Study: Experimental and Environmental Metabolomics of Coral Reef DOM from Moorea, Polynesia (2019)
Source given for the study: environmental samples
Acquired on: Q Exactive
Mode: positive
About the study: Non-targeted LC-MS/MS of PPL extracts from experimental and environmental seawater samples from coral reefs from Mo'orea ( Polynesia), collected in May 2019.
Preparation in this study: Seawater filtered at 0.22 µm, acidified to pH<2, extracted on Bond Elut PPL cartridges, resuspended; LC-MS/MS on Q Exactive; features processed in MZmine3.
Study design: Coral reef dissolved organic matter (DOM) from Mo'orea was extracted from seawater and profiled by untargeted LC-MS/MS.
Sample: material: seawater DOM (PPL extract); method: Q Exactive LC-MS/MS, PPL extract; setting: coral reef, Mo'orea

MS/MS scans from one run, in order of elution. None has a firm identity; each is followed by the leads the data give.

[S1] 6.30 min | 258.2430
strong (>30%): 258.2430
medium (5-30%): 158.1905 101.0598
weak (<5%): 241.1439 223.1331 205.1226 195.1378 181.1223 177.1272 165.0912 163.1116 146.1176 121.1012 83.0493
Likely formula C15H32NO2 ([M]+, ion C15H32NO2+). Estimated probability 0.76.
Candidates for C15H32NO2 [M]+, with the chance of each: 20% CCCCCCCC[N+](C)(C)CCCCC(=O)O (in silico); 80% not listed

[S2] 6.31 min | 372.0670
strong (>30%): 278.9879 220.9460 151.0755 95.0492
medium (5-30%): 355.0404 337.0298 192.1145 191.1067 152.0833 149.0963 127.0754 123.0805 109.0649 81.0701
Neutral losses: NH3 to 355.0404. Fragments with one fitting formula: 151.0755 C9H11O2+, 149.0963 C10H13O+, 127.0754 C7H11O2+, 109.0649 C7H9O+, 95.0492 C6H7O+. Ranked ion formulas (unconfirmed): C15H19NO6PS+, score 0.21; C16H19ClNO5S+, score 0.14.

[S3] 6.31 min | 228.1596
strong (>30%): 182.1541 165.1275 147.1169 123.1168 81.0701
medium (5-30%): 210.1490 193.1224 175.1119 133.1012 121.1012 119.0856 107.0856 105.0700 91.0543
Neutral losses: H2O to 210.1490, H2O + NH3 to 193.1224, CH2O2 to 182.1541. A weak lead: FA 12:2;O2 amide, C12H21NO3, [M+H]+. Estimated probability 0.51.

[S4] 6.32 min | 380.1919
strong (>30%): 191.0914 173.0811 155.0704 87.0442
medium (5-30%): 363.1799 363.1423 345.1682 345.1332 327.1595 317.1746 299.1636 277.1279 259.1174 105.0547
[M+NH4]+ of C16H26O9; a weak lead is CC(O)CC(=O)OC(C)CC(=O)OC(C)CC(=O)OC(C)CC(=O)O or something close to it. Class: Carboxylic acids and derivatives. Estimated probability 0.51.
Candidates for C16H26O9 [M+NH4]+, with the chance of each: 36% CC(O)CC(=O)OC(C)CC(=O)OC(C)CC(=O)OC(C)CC(=O)O; 64% not listed

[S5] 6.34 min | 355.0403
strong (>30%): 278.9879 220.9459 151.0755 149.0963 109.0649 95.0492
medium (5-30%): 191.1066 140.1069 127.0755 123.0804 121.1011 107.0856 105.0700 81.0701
Fragments with one fitting formula: 151.0755 C9H11O2+, 149.0963 C10H13O+, 109.0649 C7H9O+, 107.0856 C8H11+, 95.0492 C6H7O+. Ranked ion formulas (unconfirmed): C13H16BrN4O3+, score 0.26.

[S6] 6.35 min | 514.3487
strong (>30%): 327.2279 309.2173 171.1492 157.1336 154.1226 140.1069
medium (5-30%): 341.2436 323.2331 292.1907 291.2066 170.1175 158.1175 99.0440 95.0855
Ion formula probably C26H48N3O7+. Estimated probability 0.82.

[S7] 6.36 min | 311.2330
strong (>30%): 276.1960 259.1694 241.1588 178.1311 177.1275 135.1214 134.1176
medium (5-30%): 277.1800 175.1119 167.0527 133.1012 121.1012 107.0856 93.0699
Neutral losses: H2O + NH3 to 276.1960. Ion formula probably C17H31N2O3+. Estimated probability 0.57.

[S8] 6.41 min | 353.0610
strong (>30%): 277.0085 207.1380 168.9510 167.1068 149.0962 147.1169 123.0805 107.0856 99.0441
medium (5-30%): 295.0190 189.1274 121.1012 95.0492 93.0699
Fragments with one fitting formula: 149.0962 C10H13O+, 147.1169 C11H15+, 123.0805 C8H11O+, 107.0856 C8H11+, 99.0441 C5H7O2+.

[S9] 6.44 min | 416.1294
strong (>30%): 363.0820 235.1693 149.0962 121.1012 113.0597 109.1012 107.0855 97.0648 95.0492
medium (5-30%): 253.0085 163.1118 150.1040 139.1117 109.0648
Fragments with one fitting formula: 121.1012 C9H13+, 113.0597 C6H9O2+, 109.1012 C8H13+, 97.0648 C6H9O+, 95.0492 C6H7O+. Ranked ion formulas (unconfirmed): C16H22N3O10+, score 0.21; C12H28NNaO11P+, score 0.09.

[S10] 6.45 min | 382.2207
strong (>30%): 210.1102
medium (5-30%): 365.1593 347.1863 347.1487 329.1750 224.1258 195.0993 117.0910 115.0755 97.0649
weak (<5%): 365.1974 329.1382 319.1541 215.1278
Fragments with one fitting formula: 117.0910 C6H13O2+, 115.0755 C6H11O2+, 97.0649 C6H9O+.

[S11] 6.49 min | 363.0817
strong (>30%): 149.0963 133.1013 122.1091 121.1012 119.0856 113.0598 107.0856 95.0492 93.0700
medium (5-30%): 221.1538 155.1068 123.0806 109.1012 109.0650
Fragments with one fitting formula: 149.0963 C10H13O+, 121.1012 C9H13+, 113.0598 C6H9O2+, 107.0856 C8H11+, 93.0700 C7H9+. Ranked ion formulas (unconfirmed): C12H21NaO9P+, score 0.17; C16H15N2O8+, score 0.15; C19H20ClO3S+, score 0.08.

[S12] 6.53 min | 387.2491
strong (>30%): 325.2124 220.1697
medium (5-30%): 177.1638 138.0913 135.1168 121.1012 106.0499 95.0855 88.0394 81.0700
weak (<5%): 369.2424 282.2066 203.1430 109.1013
Likely O=C(NC1CCC(CC2CCC(NC(=O)OCCO)CC2)CC1)OCCO (C19H34N2O6, [M+H]+). Estimated probability 0.72.
Candidates for C19H34N2O6 [M+H]+, with the chance of each: 72% O=C(NC1CCC(CC2CCC(NC(=O)OCCO)CC2)CC1)OCCO; 28% not listed

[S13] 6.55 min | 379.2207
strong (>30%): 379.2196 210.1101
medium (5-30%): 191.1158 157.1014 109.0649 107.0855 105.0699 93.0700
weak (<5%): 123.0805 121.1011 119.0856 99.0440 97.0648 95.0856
Likely formula C18H32N2O5 ([M+Na]+, ion C18H32N2NaO5+). This ion alone may not settle the call. Estimated probability 0.87.

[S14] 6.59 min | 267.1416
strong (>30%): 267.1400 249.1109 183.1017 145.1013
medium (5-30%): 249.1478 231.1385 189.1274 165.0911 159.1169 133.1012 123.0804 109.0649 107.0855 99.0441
Ion formula probably C15H23O2S+. This ion alone may not settle the call. Estimated probability 0.89.

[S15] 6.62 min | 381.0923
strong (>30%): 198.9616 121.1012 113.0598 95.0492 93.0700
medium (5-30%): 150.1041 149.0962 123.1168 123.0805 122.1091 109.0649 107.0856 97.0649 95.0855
Fragments with one fitting formula: 149.0962 C10H13O+, 121.1012 C9H13+, 113.0598 C6H9O2+, 95.0492 C6H7O+, 93.0700 C7H9+. Ranked ion formulas (unconfirmed): C16H17N2O9+, score 0.58; C18H22O5PS+, score 0.28. If right, neutral C16H16N2O9, [M+H]+.
